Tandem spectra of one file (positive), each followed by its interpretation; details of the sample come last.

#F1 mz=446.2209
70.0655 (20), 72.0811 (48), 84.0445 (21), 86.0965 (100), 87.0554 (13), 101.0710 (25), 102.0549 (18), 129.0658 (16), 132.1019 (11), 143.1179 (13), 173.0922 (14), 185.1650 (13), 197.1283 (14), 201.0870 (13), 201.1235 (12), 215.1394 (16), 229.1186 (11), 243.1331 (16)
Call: By mass alone: 102.0549 C4H8NO2+, 101.0710 C4H9N2O+, 87.0554 C3H7N2O+, 86.0965 C5H12N+, 84.0445 C4H6NO+, 72.0811 C4H10N+, 70.0655 C4H8N+. Retention time: 60 s.

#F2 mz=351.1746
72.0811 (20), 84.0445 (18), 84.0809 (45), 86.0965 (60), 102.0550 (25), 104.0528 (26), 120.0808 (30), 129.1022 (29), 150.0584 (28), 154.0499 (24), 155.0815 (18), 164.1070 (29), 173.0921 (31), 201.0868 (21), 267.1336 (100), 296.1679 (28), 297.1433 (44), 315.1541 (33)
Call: Ion C14H27N2O8+, likely [M+H]+ of C14H26N2O8; structure open. A better scan would help confirm this. Confidence 0.82. Retention time: 32 s.
Peak formulas, by exact mass: 72.0811 = C4H10N+; 84.0445 = C4H6NO+; 84.0809 = C5H10N+; 86.0965 = C5H12N+; 102.0550 = C4H8NO2+; 154.0499 = C7H8NO3+; 155.0815 = C7H11N2O2+; 164.1070 = C10H14NO+; 173.0921 = C7H13N2O3+; 201.0868 = C8H13N2O4+; 267.1336 = C13H19N2O4+; 296.1679 = C12H26NO7+; 297.1433 = C14H21N2O5+; 315.1541 = C14H23N2O6+

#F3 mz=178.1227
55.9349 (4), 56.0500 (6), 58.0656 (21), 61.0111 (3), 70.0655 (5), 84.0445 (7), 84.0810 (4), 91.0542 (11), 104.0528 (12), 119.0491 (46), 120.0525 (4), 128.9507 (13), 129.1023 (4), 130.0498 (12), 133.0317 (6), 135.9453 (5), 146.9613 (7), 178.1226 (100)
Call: [M]+ of C11H16NO, probably trimethyl(phenacyl)azanium, C[N+](C)(C)CC(=O)c1ccccc1. Confidence 0.72. Retention time: 50 s.
Peak formulas, by exact mass: 56.0500 = C3H6N+; 58.0656 = C3H8N+ dimethyliminium; 70.0655 = C4H8N+; 84.0445 = C4H6NO+; 84.0810 = C5H10N+; 91.0542 = C7H7+; 119.0491 = C8H7O+ (piece *CC(=O)c1ccccc1); 178.1226 = C11H16NO+ (precursor)
Ranked candidates for C11H16NO [M]+: 0.72 trimethyl(phenacyl)azanium, C[N+](C)(C)CC(=O)c1ccccc1; 0.28 something else

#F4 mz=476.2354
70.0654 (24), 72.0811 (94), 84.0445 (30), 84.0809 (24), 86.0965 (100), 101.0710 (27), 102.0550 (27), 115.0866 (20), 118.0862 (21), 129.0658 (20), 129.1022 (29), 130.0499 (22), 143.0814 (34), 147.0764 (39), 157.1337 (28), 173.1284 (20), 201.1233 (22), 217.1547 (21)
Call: Ion C19H34N5O9+, likely [M+H]+ of C19H33N5O9; structure open. A better scan would help confirm this. Confidence 0.76. Retention time: 30 s.
Peak formulas, by exact mass: 70.0654 = C4H8N+; 72.0811 = C4H10N+; 84.0445 = C4H6NO+; 84.0809 = C5H10N+; 86.0965 = C5H12N+; 101.0710 = C4H9N2O+; 102.0550 = C4H8NO2+; 115.0866 = C5H11N2O+; 118.0862 = C5H12NO2+; 129.0658 = C5H9N2O2+; 130.0499 = C5H8NO3+; 143.0814 = C6H11N2O2+; 147.0764 = C5H11N2O3+; 157.1337 = C8H17N2O+; 173.1284 = C8H17N2O2+; 201.1233 = C9H17N2O3+; 217.1547 = C10H21N2O3+

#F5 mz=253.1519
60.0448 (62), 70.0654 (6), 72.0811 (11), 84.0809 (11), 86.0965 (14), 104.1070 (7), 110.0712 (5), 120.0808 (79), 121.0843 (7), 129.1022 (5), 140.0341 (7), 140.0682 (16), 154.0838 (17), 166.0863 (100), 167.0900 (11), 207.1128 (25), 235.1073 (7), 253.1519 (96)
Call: Best ion formula, uncertain: C11H22N2NaO3+. Likely class: Carboxylic acids and derivatives. Confidence 0.72. Retention time: 57 s.
Peak formulas, by exact mass: 60.0448 = C2H6NO+; 70.0654 = C4H8N+; 72.0811 = C4H10N+; 84.0809 = C5H10N+; 86.0965 = C5H12N+; 104.1070 = C5H14NO+; 140.0682 = C5H11NNaO2+; 154.0838 = C6H13NNaO2+; 166.0863 = C9H12NO2+; 253.1519 = C11H22N2NaO3+ (precursor)

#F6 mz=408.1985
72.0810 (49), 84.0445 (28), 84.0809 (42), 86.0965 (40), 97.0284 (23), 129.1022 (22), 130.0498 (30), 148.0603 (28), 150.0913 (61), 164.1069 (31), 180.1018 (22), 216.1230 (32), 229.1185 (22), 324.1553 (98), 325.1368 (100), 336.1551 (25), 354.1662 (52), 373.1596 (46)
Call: Best ion formula, uncertain: C16H30N3O9+. This spectrum alone may not be enough to confirm it. Confidence 0.53. Retention time: 21 s.
Peak formulas, by exact mass: 72.0810 = C4H10N+; 84.0445 = C4H6NO+; 84.0809 = C5H10N+; 86.0965 = C5H12N+; 97.0284 = C5H5O2+; 130.0498 = C5H8NO3+; 148.0603 = C5H10NO4+; 150.0913 = C9H12NO+; 164.1069 = C10H14NO+; 180.1018 = C10H14NO2+; 216.1230 = C10H18NO4+; 229.1185 = C10H17N2O4+; 324.1553 = C15H22N3O5+; 336.1551 = C16H22N3O5+; 354.1662 = C16H24N3O6+; 373.1596 = C16H25N2O8+

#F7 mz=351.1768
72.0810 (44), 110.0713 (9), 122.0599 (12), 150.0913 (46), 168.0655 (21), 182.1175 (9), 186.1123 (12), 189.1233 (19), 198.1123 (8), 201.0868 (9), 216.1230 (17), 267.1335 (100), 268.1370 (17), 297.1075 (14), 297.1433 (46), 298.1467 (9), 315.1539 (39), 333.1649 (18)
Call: Ion C14H27N2O8+, likely [M+H]+ of C14H26N2O8; structure open. Confidence 0.88. Retention time: 20 s.
Peak formulas, by exact mass: 72.0810 = C4H10N+; 122.0599 = C7H8NO+; 150.0913 = C9H12NO+; 168.0655 = C8H10NO3+; 182.1175 = C10H16NO2+; 186.1123 = C9H16NO3+; 189.1233 = C8H17N2O3+; 198.1123 = C10H16NO3+; 201.0868 = C8H13N2O4+; 216.1230 = C10H18NO4+; 267.1335 = C13H19N2O4+; 297.1433 = C14H21N2O5+; 315.1539 = C14H23N2O6+; 333.1649 = C14H25N2O7+

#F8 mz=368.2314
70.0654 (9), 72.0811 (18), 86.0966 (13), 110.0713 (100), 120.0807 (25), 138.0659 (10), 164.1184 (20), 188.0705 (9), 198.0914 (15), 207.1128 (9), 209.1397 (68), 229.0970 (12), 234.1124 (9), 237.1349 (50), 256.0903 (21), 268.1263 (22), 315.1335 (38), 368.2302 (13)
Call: Ion C17H30N5O4+, likely [M+H]+ of C17H29N5O4; structure open. Confidence 0.94. Retention time: 49 s.
Peak formulas, by exact mass: 70.0654 = C4H8N+; 72.0811 = C4H10N+; 86.0966 = C5H12N+; 110.0713 = C5H8N3+; 138.0659 = C6H8N3O+; 164.1184 = C9H14N3+; 188.0705 = C11H10NO2+; 198.0914 = C13H12NO+; 207.1128 = C11H15N2O2+; 209.1397 = C10H17N4O+; 234.1124 = C13H16NO3+; 237.1349 = C11H17N4O2+; 368.2302 = C17H30N5O4+ (precursor)
Ranked candidates for C17H29N5O4 [M+H]+: 0.17 CCC(C)C(NC(=O)C(NC(=O)C(N)Cc1cnc[nH]1)C(C)C)C(=O)O; 0.06 CC(C)CC(NC(=O)C(NC(=O)C(N)Cc1cnc[nH]1)C(C)C)C(=O)O; 0.77 something else

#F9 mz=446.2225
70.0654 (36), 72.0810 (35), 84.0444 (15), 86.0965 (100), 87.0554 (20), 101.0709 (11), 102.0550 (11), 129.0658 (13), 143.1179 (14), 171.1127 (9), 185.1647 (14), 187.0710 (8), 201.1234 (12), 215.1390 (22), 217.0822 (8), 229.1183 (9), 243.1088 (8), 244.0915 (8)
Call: Best ion formula, uncertain: C18H32N5O8+. This ion alone may not settle the call. Confidence 0.62. Retention time: 48 s.
Peak formulas, by exact mass: 70.0654 = C4H8N+; 72.0810 = C4H10N+; 84.0444 = C4H6NO+; 86.0965 = C5H12N+; 87.0554 = C3H7N2O+; 101.0709 = C4H9N2O+; 102.0550 = C4H8NO2+; 129.0658 = C5H9N2O2+; 143.1179 = C7H15N2O+; 171.1127 = C8H15N2O2+; 185.1647 = C10H21N2O+; 187.0710 = C7H11N2O4+; 201.1234 = C9H17N2O3+; 215.1390 = C10H19N2O3+; 217.0822 = C8H13N2O5+; 229.1183 = C10H17N2O4+; 244.0915 = C9H14N3O5+

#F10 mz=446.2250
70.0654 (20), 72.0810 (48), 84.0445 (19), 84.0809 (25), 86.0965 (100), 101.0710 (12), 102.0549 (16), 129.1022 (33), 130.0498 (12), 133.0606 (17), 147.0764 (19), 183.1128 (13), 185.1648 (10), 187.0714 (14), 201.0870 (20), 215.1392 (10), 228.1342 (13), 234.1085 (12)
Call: Ion C18H32N5O8+, likely [M+H]+ of C18H31N5O8; structure open. A better scan would help confirm this. Confidence 0.72. Retention time: 30 s.
Peak formulas, by exact mass: 70.0654 = C4H8N+; 72.0810 = C4H10N+; 84.0445 = C4H6NO+; 84.0809 = C5H10N+; 86.0965 = C5H12N+; 101.0710 = C4H9N2O+; 102.0549 = C4H8NO2+; 130.0498 = C5H8NO3+; 133.0606 = C4H9N2O3+; 147.0764 = C5H11N2O3+; 183.1128 = C9H15N2O2+; 185.1648 = C10H21N2O+; 187.0714 = C7H11N2O4+; 201.0870 = C8H13N2O4+; 215.1392 = C10H19N2O3+; 228.1342 = C10H18N3O3+; 234.1085 = C8H16N3O5+

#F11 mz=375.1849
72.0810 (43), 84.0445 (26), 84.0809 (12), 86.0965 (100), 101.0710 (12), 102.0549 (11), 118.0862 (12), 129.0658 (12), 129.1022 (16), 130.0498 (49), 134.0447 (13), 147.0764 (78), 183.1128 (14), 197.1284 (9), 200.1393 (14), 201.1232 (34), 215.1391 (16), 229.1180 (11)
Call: [M+H]+ of C15H26N4O7; a weak lead is Leu-Asp-Gln, CC(C)CC(N)C(=O)NC(CC(=O)O)C(=O)NC(CCC(N)=O)C(=O)O or something close to it. Likely class: Polypeptides. Confidence 0.52. Retention time: 27 s.
Peak formulas, by exact mass: 72.0810 = C4H10N+; 84.0445 = C4H6NO+; 84.0809 = C5H10N+; 86.0965 = C5H12N+; 101.0710 = C4H9N2O+; 102.0549 = C4H8NO2+; 118.0862 = C5H12NO2+; 129.0658 = C5H9N2O2+; 130.0498 = C5H8NO3+; 134.0447 = C4H8NO4+; 147.0764 = C5H11N2O3+; 183.1128 = C9H15N2O2+; 197.1284 = C10H17N2O2+; 200.1393 = C9H18N3O2+; 201.1232 = C9H17N2O3+; 215.1391 = C10H19N2O3+; 229.1180 = C10H17N2O4+
Ranked candidates for C15H26N4O7 [M+H]+: 0.16 Leu-Asp-Gln, CC(C)CC(N)C(=O)NC(CC(=O)O)C(=O)NC(CCC(N)=O)C(=O)O; 0.84 something else

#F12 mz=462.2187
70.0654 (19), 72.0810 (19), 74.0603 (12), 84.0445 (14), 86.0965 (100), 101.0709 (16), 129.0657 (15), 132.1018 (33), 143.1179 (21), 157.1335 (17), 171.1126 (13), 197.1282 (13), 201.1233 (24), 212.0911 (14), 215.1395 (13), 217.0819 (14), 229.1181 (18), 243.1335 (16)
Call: Best ion formula, uncertain: C18H32N5O9+. A better scan would help confirm this. Confidence 0.58. Retention time: 39 s.
Peak formulas, by exact mass: 70.0654 = C4H8N+; 72.0810 = C4H10N+; 74.0603 = C3H8NO+; 84.0445 = C4H6NO+; 86.0965 = C5H12N+; 101.0709 = C4H9N2O+; 129.0657 = C5H9N2O2+; 132.1018 = C6H14NO2+; 143.1179 = C7H15N2O+; 157.1335 = C8H17N2O+; 171.1126 = C8H15N2O2+; 197.1282 = C10H17N2O2+; 201.1233 = C9H17N2O3+; 212.0911 = C10H14NO4+; 215.1395 = C10H19N2O3+; 217.0819 = C8H13N2O5+; 229.1181 = C10H17N2O4+; 243.1335 = C11H19N2O4+

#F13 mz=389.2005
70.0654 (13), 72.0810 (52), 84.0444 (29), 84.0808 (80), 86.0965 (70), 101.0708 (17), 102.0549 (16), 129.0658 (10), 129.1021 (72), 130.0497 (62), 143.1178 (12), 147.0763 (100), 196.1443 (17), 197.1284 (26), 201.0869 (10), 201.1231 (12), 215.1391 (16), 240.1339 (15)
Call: [M+H]+ of C16H28N4O7; a weak lead is Gln-Leu-Glu, CC(C)CC(NC(=O)C(N)CCC(N)=O)C(=O)NC(CCC(=O)O)C(=O)O or something close to it. A better scan would help confirm this. Confidence 0.51. Retention time: 26 s.
Peak formulas, by exact mass: 70.0654 = C4H8N+; 72.0810 = C4H10N+; 84.0444 = C4H6NO+; 84.0808 = C5H10N+; 86.0965 = C5H12N+; 101.0708 = C4H9N2O+; 102.0549 = C4H8NO2+; 129.0658 = C5H9N2O2+; 130.0497 = C5H8NO3+; 143.1178 = C7H15N2O+; 147.0763 = C5H11N2O3+; 196.1443 = C10H18N3O+; 197.1284 = C10H17N2O2+; 201.0869 = C8H13N2O4+; 201.1231 = C9H17N2O3+; 215.1391 = C10H19N2O3+; 240.1339 = C11H18N3O3+
Ranked candidates for C16H28N4O7 [M+H]+: 0.33 Gln-Leu-Glu, CC(C)CC(NC(=O)C(N)CCC(N)=O)C(=O)NC(CCC(=O)O)C(=O)O; 0.03 Gln-Ile-Glu, CCC(C)C(NC(=O)C(N)CCC(N)=O)C(=O)NC(CCC(=O)O)C(=O)O; 0.64 something else

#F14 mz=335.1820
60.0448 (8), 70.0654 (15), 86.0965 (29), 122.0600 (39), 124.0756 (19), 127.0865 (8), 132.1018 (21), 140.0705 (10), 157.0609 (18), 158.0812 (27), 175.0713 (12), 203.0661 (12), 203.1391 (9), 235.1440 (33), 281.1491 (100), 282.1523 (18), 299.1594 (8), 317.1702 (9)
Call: Ion C14H27N2O7+, likely [M+H]+ of C14H26N2O7; structure open. Confidence 0.72. Retention time: 42 s.
Peak formulas, by exact mass: 60.0448 = C2H6NO+; 70.0654 = C4H8N+; 86.0965 = C5H12N+; 122.0600 = C7H8NO+; 124.0756 = C7H10NO+; 127.0865 = C6H11N2O+; 132.1018 = C6H14NO2+; 140.0705 = C7H10NO2+; 157.0609 = C6H9N2O3+; 158.0812 = C7H12NO3+; 175.0713 = C6H11N2O4+; 203.0661 = C7H11N2O5+; 203.1391 = C9H19N2O3+; 235.1440 = C13H19N2O2+; 281.1491 = C14H21N2O4+; 299.1594 = C14H23N2O5+; 317.1702 = C14H25N2O6+

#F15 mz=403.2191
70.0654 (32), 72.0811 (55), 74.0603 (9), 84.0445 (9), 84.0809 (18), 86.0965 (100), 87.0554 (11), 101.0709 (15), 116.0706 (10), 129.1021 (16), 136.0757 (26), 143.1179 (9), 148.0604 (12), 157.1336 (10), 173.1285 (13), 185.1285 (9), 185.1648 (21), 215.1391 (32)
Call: Best ion formula, uncertain: C17H31N4O7+. Confidence 0.53. Retention time: 43 s.
Peak formulas, by exact mass: 70.0654 = C4H8N+; 72.0811 = C4H10N+; 74.0603 = C3H8NO+; 84.0445 = C4H6NO+; 84.0809 = C5H10N+; 86.0965 = C5H12N+; 87.0554 = C3H7N2O+; 101.0709 = C4H9N2O+; 116.0706 = C5H10NO2+; 136.0757 = C8H10NO+; 143.1179 = C7H15N2O+; 148.0604 = C5H10NO4+; 157.1336 = C8H17N2O+; 173.1285 = C8H17N2O2+; 185.1285 = C9H17N2O2+; 185.1648 = C10H21N2O+; 215.1391 = C10H19N2O3+

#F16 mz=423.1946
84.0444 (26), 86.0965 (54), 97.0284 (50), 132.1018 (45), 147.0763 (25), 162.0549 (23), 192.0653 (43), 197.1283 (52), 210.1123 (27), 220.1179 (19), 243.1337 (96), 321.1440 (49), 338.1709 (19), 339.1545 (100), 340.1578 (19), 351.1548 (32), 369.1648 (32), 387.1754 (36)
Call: Ion C17H31N2O10+, likely [M+H]+ of C17H30N2O10; structure open. Likely class: Carboxylic acids and derivatives. Confidence 0.89. Retention time: 40 s.
Peak formulas, by exact mass: 84.0444 = C4H6NO+; 86.0965 = C5H12N+; 97.0284 = C5H5O2+; 132.1018 = C6H14NO2+; 147.0763 = C5H11N2O3+; 162.0549 = C9H8NO2+; 192.0653 = C10H10NO3+; 197.1283 = C10H17N2O2+; 210.1123 = C11H16NO3+; 220.1179 = C9H18NO5+; 243.1337 = C11H19N2O4+; 321.1440 = C16H21N2O5+; 339.1545 = C16H23N2O6+; 351.1548 = C17H23N2O6+; 369.1648 = C17H25N2O7+; 387.1754 = C17H27N2O8+
Ranked candidates for C17H30N2O10 [M+H]+: 0.06 CC(C)CC(NC(=O)C(CCC(=O)O)NCC(=O)C(O)C(O)C(O)CO)C(=O)O (in silico); 0.05 N-Fructosyl isoleucylglutamate, CCC(C)C(NCC1(O)OCC(O)C(O)C1O)C(=O)NC(CCC(=O)O)C(=O)O; 0.89 something else

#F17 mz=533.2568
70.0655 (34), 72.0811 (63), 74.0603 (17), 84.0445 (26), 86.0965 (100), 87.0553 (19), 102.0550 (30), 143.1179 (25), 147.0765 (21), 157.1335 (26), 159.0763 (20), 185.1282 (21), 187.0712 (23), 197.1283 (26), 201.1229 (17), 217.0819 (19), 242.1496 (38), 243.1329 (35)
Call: By mass alone: 102.0550 C4H8NO2+, 87.0553 C3H7N2O+, 86.0965 C5H12N+, 84.0445 C4H6NO+, 74.0603 C3H8NO+, 72.0811 C4H10N+, 70.0655 C4H8N+. Formula candidates: C20H41N2O14+ (score 0.12, explains 100%). Retention time: 37 s.

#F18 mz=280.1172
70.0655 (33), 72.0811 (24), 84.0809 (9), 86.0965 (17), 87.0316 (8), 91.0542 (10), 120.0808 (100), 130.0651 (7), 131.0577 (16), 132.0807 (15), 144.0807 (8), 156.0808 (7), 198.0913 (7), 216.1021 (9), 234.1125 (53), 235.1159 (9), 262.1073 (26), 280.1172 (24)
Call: Likely metal adduct ion. Confidence 0.55. Retention time: 33 s.

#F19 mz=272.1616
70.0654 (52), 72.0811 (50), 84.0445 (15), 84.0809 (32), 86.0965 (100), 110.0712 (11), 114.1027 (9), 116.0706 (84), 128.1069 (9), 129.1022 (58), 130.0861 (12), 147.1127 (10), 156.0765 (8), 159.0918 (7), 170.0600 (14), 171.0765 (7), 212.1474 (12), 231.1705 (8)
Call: Ion C12H22N3O4+, likely [M+H]+ of C12H21N3O4; structure open. Confidence 0.74. Retention time: 45 s.
Peak formulas, by exact mass: 70.0654 = C4H8N+; 72.0811 = C4H10N+; 84.0445 = C4H6NO+; 84.0809 = C5H10N+; 86.0965 = C5H12N+; 110.0712 = C5H8N3+; 114.1027 = C5H12N3+; 116.0706 = C5H10NO2+; 128.1069 = C7H14NO+; 130.0861 = C6H12NO2+; 147.1127 = C6H15N2O2+; 156.0765 = C6H10N3O2+; 159.0918 = C10H11N2+; 171.0765 = C7H11N2O3+
Ranked candidates for C12H21N3O4 [M+H]+: 0.08 Gly-Val-Pro, CC(C)C(NC(=O)CN)C(=O)N1CCCC1C(=O)O; 0.03 CCC(C)C(NC(N)=O)C(=O)N1CCCC1C(=O)O (in silico); 0.89 something else

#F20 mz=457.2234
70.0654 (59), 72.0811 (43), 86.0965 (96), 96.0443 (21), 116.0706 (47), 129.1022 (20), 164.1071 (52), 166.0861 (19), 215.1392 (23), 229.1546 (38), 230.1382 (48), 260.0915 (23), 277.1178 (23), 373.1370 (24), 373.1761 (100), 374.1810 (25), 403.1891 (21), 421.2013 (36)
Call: Precursor loses 2 H2O to 421.2013. By mass alone: 116.0706 C5H10NO2+, 86.0965 C5H12N+, 72.0811 C4H10N+, 70.0654 C4H8N+. Retention time: 64 s.

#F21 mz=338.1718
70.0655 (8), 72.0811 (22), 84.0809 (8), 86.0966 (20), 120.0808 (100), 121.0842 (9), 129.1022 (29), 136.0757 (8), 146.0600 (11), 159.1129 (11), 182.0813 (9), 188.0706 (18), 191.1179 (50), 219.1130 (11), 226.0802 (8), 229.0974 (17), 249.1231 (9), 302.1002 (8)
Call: [M+H]+ of C16H23N3O5; a weak lead is Thr-Ala-Phe, CC(NC(=O)C(N)C(C)O)C(=O)NC(Cc1ccccc1)C(=O)O or something close to it. Confidence 0.50. Retention time: 60 s.
Peak formulas, by exact mass: 70.0655 = C4H8N+; 72.0811 = C4H10N+; 84.0809 = C5H10N+; 86.0966 = C5H12N+; 136.0757 = C8H10NO+; 146.0600 = C9H8NO+; 159.1129 = C7H15N2O2+; 182.0813 = C9H12NO3+; 188.0706 = C11H10NO2+; 191.1179 = C11H15N2O+; 219.1130 = C12H15N2O2+; 229.0974 = C13H13N2O2+; 249.1231 = C13H17N2O3+

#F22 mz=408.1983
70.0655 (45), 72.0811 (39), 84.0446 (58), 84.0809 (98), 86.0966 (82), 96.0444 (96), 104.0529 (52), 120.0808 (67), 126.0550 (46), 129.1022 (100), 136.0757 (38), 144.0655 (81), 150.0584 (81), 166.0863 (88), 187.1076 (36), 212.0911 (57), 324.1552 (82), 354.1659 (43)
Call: Best ion formula, uncertain: C16H30N3O9+. A better scan would help confirm this. Confidence 0.69. Retention time: 32 s.
Peak formulas, by exact mass: 70.0655 = C4H8N+; 72.0811 = C4H10N+; 84.0446 = C4H6NO+; 84.0809 = C5H10N+; 86.0966 = C5H12N+; 96.0444 = C5H6NO+; 126.0550 = C6H8NO2+; 136.0757 = C8H10NO+; 144.0655 = C6H10NO3+; 166.0863 = C9H12NO2+; 187.1076 = C8H15N2O3+; 212.0911 = C10H14NO4+; 324.1552 = C15H22N3O5+; 354.1659 = C16H24N3O6+

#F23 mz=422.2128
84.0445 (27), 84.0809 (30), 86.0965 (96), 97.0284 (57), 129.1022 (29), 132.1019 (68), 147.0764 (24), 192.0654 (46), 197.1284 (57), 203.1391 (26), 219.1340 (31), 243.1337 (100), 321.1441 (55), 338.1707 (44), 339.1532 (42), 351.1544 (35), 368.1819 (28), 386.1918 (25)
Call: Best ion formula, uncertain: C17H32N3O9+. This spectrum alone may not be enough to confirm it. Confidence 0.61. Retention time: 35 s.
Peak formulas, by exact mass: 84.0445 = C4H6NO+; 84.0809 = C5H10N+; 86.0965 = C5H12N+; 97.0284 = C5H5O2+; 132.1019 = C6H14NO2+; 147.0764 = C5H11N2O3+; 192.0654 = C10H10NO3+; 197.1284 = C10H17N2O2+; 203.1391 = C9H19N2O3+; 219.1340 = C9H19N2O4+; 243.1337 = C11H19N2O4+; 321.1441 = C16H21N2O5+; 338.1707 = C16H24N3O5+; 339.1532 = C16H23N2O6+; 351.1544 = C17H23N2O6+; 368.1819 = C17H26N3O6+; 386.1918 = C17H28N3O7+

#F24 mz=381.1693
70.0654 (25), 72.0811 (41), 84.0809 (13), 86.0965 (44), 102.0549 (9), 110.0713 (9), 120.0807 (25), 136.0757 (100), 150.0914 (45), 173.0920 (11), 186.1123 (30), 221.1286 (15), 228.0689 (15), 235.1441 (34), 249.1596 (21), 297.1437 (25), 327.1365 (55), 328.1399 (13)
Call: Precursor loses 3 H2O to 327.1365. By mass alone: 102.0549 C4H8NO2+, 86.0965 C5H12N+, 84.0809 C5H10N+, 72.0811 C4H10N+, 70.0654 C4H8N+. Formula candidates: C15H29N2O7S+ (score 0.13, explains 96%). Retention time: 44 s.

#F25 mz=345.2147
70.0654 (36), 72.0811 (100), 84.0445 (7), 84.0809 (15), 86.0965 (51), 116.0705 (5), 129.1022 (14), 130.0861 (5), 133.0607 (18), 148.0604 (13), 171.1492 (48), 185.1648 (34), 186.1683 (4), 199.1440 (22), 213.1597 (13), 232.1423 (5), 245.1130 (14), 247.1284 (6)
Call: Ion C15H29N4O5+, likely [M+H]+ of C15H28N4O5; structure open. Confidence 0.75. Retention time: 29 s.
Peak formulas, by exact mass: 70.0654 = C4H8N+; 72.0811 = C4H10N+; 84.0445 = C4H6NO+; 84.0809 = C5H10N+; 86.0965 = C5H12N+; 116.0705 = C5H10NO2+; 130.0861 = C6H12NO2+; 133.0607 = C4H9N2O3+; 148.0604 = C5H10NO4+; 171.1492 = C9H19N2O+; 185.1648 = C10H21N2O+; 199.1440 = C10H19N2O2+; 213.1597 = C11H21N2O2+; 245.1130 = C10H17N2O5+; 247.1284 = C10H19N2O5+

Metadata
Organism or sample type: Mus musculus
Acquired on: Q Exactive
Preparation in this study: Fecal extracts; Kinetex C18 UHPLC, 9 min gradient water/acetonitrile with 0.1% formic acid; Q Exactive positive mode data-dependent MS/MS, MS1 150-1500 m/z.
Strain: C57BL/6N
Material: feces
Method: C18 UHPLC, Q Exactive, positive mode
Study: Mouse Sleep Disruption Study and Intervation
